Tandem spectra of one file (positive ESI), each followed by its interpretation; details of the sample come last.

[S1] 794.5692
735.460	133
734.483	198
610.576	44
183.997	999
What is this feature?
Ion formula probably C45H81NO8P+. This scan alone may not settle the call. Much of the strong signal is not assigned to this ion. Elutes at 18.0 min.

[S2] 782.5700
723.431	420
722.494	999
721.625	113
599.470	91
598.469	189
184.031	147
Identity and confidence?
Ion formula probably C44H81NO8P+. This scan alone may not settle the call. Elutes at 19.0 min.

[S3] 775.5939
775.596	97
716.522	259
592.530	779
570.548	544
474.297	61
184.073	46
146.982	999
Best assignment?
Ion formula probably C42H84N2O8P+. This scan alone may not settle the call. Confidence 0.80. Elutes at 19.3 min.
Annotated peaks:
  184.073 C5H15NO4P+
  474.297 C24H45NO6P+
  592.530 C37H70NO4+ (C5H14NO4P lost)
  716.522 C39H75NO8P+ (C3H9N lost)
  775.596 C42H84N2O8P+ (precursor)

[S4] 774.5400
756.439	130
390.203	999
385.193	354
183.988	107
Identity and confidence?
Composition C45H77NO7P+; not identified further. Likely class: Glycerophospholipids. This scan alone may not settle the call. Confidence 0.96. Elutes at 19.7 min.
Annotated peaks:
  385.193 C23H30O3P+
  390.203 C18H33NO6P+

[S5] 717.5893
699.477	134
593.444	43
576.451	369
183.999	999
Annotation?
Ion formula probably C40H82N2O6P+. This scan alone may not settle the call. Elutes at 19.3 min.

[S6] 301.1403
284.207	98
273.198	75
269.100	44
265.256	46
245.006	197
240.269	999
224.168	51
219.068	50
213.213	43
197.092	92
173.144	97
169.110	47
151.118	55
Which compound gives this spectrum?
Composition C16H22NaO4+; not identified further. Another ion of the same compound would help confirm this. Elutes at 18.1 min.

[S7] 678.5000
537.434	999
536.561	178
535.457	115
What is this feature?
Ion formula probably C44H69ClNO2+. This scan alone may not settle the call. Elutes at 18.1 min.

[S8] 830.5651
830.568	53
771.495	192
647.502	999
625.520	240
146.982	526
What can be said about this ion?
C46H82NNaO8P+; most likely C46H82NO8P as [M+Na]+. No structure assigned. Confidence 0.78. Elutes at 18.8 min.
Annotated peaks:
  146.982 C2H5NaO4P+
  625.520 C41H69O4+
  771.495 C43H73NaO8P+ (C3H9N lost)
  830.568 C46H82NNaO8P+ (precursor)

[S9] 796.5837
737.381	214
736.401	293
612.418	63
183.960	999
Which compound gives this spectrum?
Ion formula probably C45H83NO8P+. Much of the strong signal is not assigned to this ion. Elutes at 19.6 min.

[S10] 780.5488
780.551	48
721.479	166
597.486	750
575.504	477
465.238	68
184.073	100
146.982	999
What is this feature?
C42H80NNaO8P+; most likely C42H80NO8P as [M+Na]+. No structure assigned. Likely class: Glycerophospholipids. Confidence 0.83. Elutes at 19.1 min.
Annotated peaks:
  146.982 C2H5NaO4P+
  465.238 C23H39NaO6P+
  575.504 C37H67O4+
  721.479 C39H71NaO8P+ (C3H9N lost)
  780.551 C42H80NNaO8P+ (precursor)

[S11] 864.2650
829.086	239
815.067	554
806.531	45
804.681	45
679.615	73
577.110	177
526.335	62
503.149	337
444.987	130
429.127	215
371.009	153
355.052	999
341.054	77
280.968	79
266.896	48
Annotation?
Likely siloxane background ion. This scan alone may not settle the call. Confidence 0.93. Elutes at 18.8 min.

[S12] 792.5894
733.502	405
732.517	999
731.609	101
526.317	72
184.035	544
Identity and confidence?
Ion formula probably C46H83NO7P+. Elutes at 19.9 min.

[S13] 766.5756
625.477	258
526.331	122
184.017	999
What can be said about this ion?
Ion formula probably C44H81NO7P+. This scan alone may not settle the call. Elutes at 19.5 min.

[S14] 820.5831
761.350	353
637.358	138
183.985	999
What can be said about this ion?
Ion formula probably C47H83NO8P+. Much of the strong signal is not assigned to this ion. Elutes at 18.8 min.

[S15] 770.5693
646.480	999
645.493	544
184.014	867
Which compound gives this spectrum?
Ion formula probably C43H81NO8P+. Likely class: Glycerophospholipids. Confidence 0.64. Elutes at 18.2 min.
Annotated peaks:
  646.480 C35H69NO7P+ (C8H12O lost)

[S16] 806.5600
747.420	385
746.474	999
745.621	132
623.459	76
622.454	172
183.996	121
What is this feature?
Ion formula probably C44H80NNaO8P+. The selected precursor is its M+2 isotope peak. Confidence 0.52. Elutes at 18.8 min.

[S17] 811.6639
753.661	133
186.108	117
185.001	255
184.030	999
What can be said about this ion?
Ion formula probably C47H92N2O6P+. This scan alone may not settle the call. Elutes at 19.3 min.

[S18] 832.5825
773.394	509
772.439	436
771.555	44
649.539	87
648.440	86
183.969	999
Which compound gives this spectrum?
Composition C48H83NO8P+; not identified further. This scan alone may not settle the call. Much of the strong signal is not assigned to this ion. Elutes at 18.7 min.

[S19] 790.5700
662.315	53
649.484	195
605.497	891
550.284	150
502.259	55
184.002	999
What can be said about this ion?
Ion formula probably C46H81NO7P+. This scan alone may not settle the call. Elutes at 19.1 min.

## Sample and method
Organism: Homo sapiens
Mass spectrometer: LTQ Velos ETD
This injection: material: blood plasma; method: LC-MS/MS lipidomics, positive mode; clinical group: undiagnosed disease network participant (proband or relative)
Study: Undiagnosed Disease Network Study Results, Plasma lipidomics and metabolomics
